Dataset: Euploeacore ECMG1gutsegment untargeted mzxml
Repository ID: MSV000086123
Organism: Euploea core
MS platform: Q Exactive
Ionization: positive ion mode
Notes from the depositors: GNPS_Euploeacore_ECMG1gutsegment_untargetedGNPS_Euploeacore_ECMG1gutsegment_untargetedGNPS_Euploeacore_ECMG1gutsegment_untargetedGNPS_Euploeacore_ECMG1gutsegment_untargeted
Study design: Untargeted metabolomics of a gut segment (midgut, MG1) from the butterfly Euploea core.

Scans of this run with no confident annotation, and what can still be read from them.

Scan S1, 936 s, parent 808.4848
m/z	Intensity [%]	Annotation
69.0341	4.3	C4H5O+
95.0495	5.3	C6H7O+
97.0652	100.0	C6H9O+
98.0686	8.0
113.0599	18.7	C6H9O2+
131.0702	15.4	C6H11O3+
147.0651	4.1	C6H11O4+
216.0066	21.4
216.0133	15.1	C7H6NO7+
339.2316	4.7	C23H31O2+
ID: Ion C43H70NO13+, likely [M+NH4]+ of C43H66O13; structure open. Class: Steroids and steroid derivatives. Estimated probability 0.79.
Candidates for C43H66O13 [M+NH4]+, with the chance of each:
CC1OC2CC(OC3C(O)CC(OC4C(O)CC(OC5CCC6(C)C(CCC7C6CCC6(C)C(C8=CC(=O)OC8)CCC76O)C5)OC4C)OC3C)OC(C)C2O1 30%
not listed 70%

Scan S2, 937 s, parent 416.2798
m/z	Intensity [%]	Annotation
119.0857	100.0	C9H11+
120.0891	54.2
156.0767	6.0
215.2710	7.2
339.2317	30.3	C23H31O2+ (C2H7NO2 lost)
357.2421	8.5	C23H33O3+ (C2H5NO lost)
ID: The ion is C25H38NO4+. Class: Steroids and steroid derivatives. This scan alone may not settle the call. Estimated probability 0.91.

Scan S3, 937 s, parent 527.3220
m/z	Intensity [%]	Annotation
85.0289	9.4	C4H5O2+
85.0654	12.2	C5H9O+
97.0288	4.2	C5H5O2+
127.0390	5.3	C6H7O3+
216.1747	14.7
216.1814	16.5
291.1952	23.7	C18H27O3+
293.2109	8.7	C18H29O3+
305.2108	6.4	C19H29O3+
307.2266	8.2	C19H31O3+
329.2472	7.2	C22H33O2+ (C6H14O7 lost)
347.2578	100.0	C22H35O3+ (C6H12O6 lost)
349.2732	17.6	C22H37O3+ (C6H10O6 lost)
363.2524	4.3	C22H35O4+ (C6H12O5 lost)
365.2684	50.0	C22H37O4+ (C6H10O5 lost)
509.3113	4.2	C28H45O8+ (H2O lost)
527.3192	16.6	precursor
ID: Tentative composition C28H47O9+. Estimated probability 0.57.

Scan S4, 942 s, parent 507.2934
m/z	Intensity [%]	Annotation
54.9622	1.3
78.8710	1.2
78.9306	1.3
78.9491	1.4
92.9199	1.5
95.0497	1.3	C6H7O+
99.8829	1.4
99.9083	1.5
145.0929	1.3
166.1644	1.4
201.0367	7.3	C6H10NaO6+
203.0524	23.4	C6H12NaO6+
252.2221	1.3
310.6626	1.3
327.2174	1.5	C18H31O5+ (C8H13NaO3 lost)
327.2296	3.1	C20H32NaO2+ (C6H12O6 lost)
368.2426	1.8
372.1683	1.3
382.2275	1.3
405.4973	1.2
432.7060	1.4
507.2927	100.0	precursor
ID: [M+Na]+ of C26H44O8; probably C=C1C(OC2OC(CO)C(O)C(O)C2O)CC2C(C)(C)C(O)CCC2(C)C1CCC(C)=CCO or a near isomer. Class: Prenol lipids. Estimated probability 0.77.
Candidates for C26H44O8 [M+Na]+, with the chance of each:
C=C1C(OC2OC(CO)C(O)C(O)C2O)CC2C(C)(C)C(O)CCC2(C)C1CCC(C)=CCO 77%
not listed 23%

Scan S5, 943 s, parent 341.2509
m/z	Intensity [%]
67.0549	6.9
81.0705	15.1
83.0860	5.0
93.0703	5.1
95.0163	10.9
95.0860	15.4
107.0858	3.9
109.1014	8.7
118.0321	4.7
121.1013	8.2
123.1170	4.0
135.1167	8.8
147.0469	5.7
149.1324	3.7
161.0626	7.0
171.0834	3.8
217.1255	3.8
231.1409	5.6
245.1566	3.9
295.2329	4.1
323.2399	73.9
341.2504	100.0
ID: Losses from the precursor: H2O to 323.2399. Candidate ion formulas, none certain: C20H37O2S+ (score 0.67, explains 93%). If C20H37O2S+: fragment formulas: 323.2399 C20H35OS+, 245.1566 C13H25O2S+, 231.1409 C12H23O2S+, 217.1255 C11H21O2S+, 171.0834 C9H15OS+, 161.0626 C7H13O2S+, 149.1324 C11H17+, 147.0469 C6H11O2S+, 135.1167 C10H15+, 123.1170 C9H15+, 121.1013 C9H13+, 109.1014 C8H13+, 107.0858 C8H11+, 95.0860 C7H11+, 95.0163 C2H7O2S+, 93.0703 C7H9+, 83.0860 C6H11+, 81.0705 C6H9+, 67.0549 C5H7+. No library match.

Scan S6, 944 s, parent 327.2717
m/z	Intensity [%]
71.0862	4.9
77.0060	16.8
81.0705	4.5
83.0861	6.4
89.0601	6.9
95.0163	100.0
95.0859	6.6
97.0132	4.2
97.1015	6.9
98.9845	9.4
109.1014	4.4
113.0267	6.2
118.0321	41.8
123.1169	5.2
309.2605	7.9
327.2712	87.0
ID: Fragments with one fitting formula: 123.1169 C9H15+, 97.1015 C7H13+, 95.0859 C7H11+, 89.0601 C4H9O2+, 83.0861 C6H11+. No confident formula. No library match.

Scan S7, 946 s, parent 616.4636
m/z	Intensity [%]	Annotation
57.0343	8.9	C3H5O+
59.0499	100.0	C3H7O+
78.9796	4.2
79.9344	4.6
91.9991	4.5
99.0805	5.8	C6H11O+
100.0759	5.0
115.0755	6.6	C6H11O2+
117.0911	83.7	C6H13O2+
159.8937	4.6
166.0037	4.7
175.1327	28.7	C9H19O3+
233.1750	11.6	C12H25O4+
247.8189	4.4
405.4760	4.5
459.7119	4.8
467.0669	4.5
484.7714	4.3
503.9876	4.3
553.5921	4.5
553.8694	4.3
555.3773	5.1
ID: Likely PPG (10), CC(O)COC(C)COC(C)COC(C)COC(C)COC(C)COC(C)COC(C)COC(C)COC(C)CO (C30H62O11, [M+NH4]+). Class: Organooxygen compounds. Estimated probability 0.78.
Candidates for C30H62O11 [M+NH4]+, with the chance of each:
PPG (10), CC(O)COC(C)COC(C)COC(C)COC(C)COC(C)COC(C)COC(C)COC(C)COC(C)CO 78%
CC(O)COC(C)COC(C)COC(C)COC(C)COCC(C)OCC(C)OCC(C)OCC(C)OCC(C)O 6%
not listed 16%

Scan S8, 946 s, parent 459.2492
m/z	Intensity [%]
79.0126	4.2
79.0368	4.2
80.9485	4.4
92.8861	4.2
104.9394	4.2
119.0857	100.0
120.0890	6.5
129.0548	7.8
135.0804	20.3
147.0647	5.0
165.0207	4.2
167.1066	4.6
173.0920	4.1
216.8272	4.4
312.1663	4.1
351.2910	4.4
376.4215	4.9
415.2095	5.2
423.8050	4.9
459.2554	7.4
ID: Fragments with one fitting formula: 129.0548 C6H9O3+, 119.0857 C9H11+. Candidate ion formulas, none certain: C25H35N2O6+ (score 0.26, explains 53%). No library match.

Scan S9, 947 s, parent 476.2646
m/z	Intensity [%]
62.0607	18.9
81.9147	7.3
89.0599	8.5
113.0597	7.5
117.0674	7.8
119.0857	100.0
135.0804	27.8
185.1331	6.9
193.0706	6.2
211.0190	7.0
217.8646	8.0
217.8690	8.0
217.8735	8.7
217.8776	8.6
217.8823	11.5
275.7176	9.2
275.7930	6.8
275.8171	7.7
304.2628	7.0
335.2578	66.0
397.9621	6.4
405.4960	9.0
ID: Candidate ion formulas, none certain: C26H38NO7+ (score 0.56, explains 57%). If C26H38NO7+: assigned ions: 335.2578 C21H35O3+, 304.2628 C20H34NO+, 193.0706 C7H13O6+, 185.1331 C14H17+, 135.0804 C9H11O+, 119.0857 C9H11+, 113.0597 C6H9O2+. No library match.

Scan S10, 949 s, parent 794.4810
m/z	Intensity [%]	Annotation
69.0342	4.2	C4H5O+
95.0495	9.7	C6H7O+
97.0652	100.0	C6H9O+
113.0600	14.0	C6H9O2+
131.0703	15.1	C6H11O3+
147.0651	4.5	C6H11O4+
304.3658	5.4
375.2530	4.4	C23H35O4+
680.6710	5.9
ID: Ion C41H68N3O12+, likely [M+NH4]+ of C41H64N2O12; structure open. Class: Steroids and steroid derivatives. Estimated probability 0.75.
Candidates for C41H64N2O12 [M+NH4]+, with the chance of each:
CC1OC(OC2C(O)CC(OC3C(O)CC(OC4CCC5(C)C(CCC6C5CC(O)C5(C)C(c7ccnnc7)CCC65O)C4)OC3C)OC2C)CC(O)C1O 46%
not listed 54%

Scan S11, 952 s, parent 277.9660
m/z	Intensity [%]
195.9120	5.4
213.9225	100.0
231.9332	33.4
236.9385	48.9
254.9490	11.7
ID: Likely inorganic or metal-containing ion. Estimated probability 0.80.

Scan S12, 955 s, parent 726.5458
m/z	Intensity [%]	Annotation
78.9651	6.8
95.0862	8.7	C7H11+
110.9827	6.5
123.0688	6.5
242.2965	6.6
294.3154	10.4	C20H40N+
303.9821	6.4
304.3784	12.0
307.2993	10.1	C21H39O+
335.2578	100.0	C21H35O3+
392.2912	19.7	C20H43NO4P+
404.0428	6.8
405.4259	7.4
405.4409	9.1
405.4550	10.8
458.2666	7.2	C23H41NO6P+
511.2222	6.9
524.4815	7.5	C36H62NO+
646.8278	6.9
679.8835	19.4
706.6570	6.5
715.7537	7.2
ID: Tentative composition C41H77NO7P+. Class: Glycerophospholipids. Estimated probability 0.75.

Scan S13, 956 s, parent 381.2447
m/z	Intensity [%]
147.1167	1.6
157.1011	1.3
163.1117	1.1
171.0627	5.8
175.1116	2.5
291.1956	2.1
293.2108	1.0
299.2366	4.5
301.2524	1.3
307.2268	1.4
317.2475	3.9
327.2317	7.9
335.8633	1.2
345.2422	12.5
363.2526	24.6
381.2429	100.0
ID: Fragments with one fitting formula: 157.1011 C12H13+, 147.1167 C11H15+. No confident formula. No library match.

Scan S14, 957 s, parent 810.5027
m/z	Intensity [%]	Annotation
69.0342	4.7	C4H5O+
95.0495	9.2	C6H7O+
97.0651	100.0	C6H9O+
113.0600	18.2	C6H9O2+
131.0702	15.9	C6H11O3+
177.1260	4.4
184.0736	5.2
210.7873	4.5
218.0235	4.6
245.9541	5.0
267.7290	4.4
268.1088	4.5
321.0169	4.3
337.9496	5.4
362.0613	4.8
362.7517	4.4
405.7167	8.1
405.7319	7.8
552.7513	4.9
587.7800	5.3
630.6735	5.2
680.5521	11.9
ID: Ion C43H72NO13+, likely [M+NH4]+ of C43H68O13; structure open. Class: Steroids and steroid derivatives. Estimated probability 0.82.
Candidates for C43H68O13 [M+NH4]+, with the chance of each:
CC1OC(OC2C(O)CC(OC3C(O)CC(OC4CCC5(C)C(CCC6(C)C5CC(O)C5(C)C(C7=CC(=O)OC7)CCC65C)C4)OC3C)OC2C)CC(O)C1O 12%
COC1CC(OC2CCC3(C)C(CCC4C3CCC3(C)C(C5=CC(=O)OC5)CCC43O)C2)OC(C)C1OC1CC(O)C(OC2CC(O)C(OC)C(C)O2)C(C)O1 10%
COC1CC(OC2C(C)OC(OC3C(O)CC(OC4CCC5(C)C(CCC6C5CCC5(C)C(C7=CC(=O)OC7)CCC65O)C4)OC3C)CC2OC)OC(C)C1O 5%
C=C1C=C(C2CCC3(O)C4CCC5CC(OC6CC(O)C(OC7CC(O)C(OC8CC(O)C(OC)C(C)O8)C(C)O7)C(C)O6)CCC5(C)C4CC(O)C23C)CO1 4%
not listed 69%

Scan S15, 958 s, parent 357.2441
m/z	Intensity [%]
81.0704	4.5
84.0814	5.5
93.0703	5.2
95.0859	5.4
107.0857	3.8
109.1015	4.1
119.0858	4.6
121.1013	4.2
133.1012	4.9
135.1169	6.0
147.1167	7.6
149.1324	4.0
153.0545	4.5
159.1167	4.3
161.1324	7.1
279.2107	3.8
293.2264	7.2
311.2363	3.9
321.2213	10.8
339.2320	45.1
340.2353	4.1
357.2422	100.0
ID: Fragments with one fitting formula: 161.1324 C12H17+, 159.1167 C12H15+, 149.1324 C11H17+, 147.1167 C11H15+, 135.1169 C10H15+, 133.1012 C10H13+, 121.1013 C9H13+, 119.0858 C9H11+, 109.1015 C8H13+, 107.0857 C8H11+, 95.0859 C7H11+, 93.0703 C7H9+, 84.0814 C5H10N+, 81.0704 C6H9+. No confident formula. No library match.
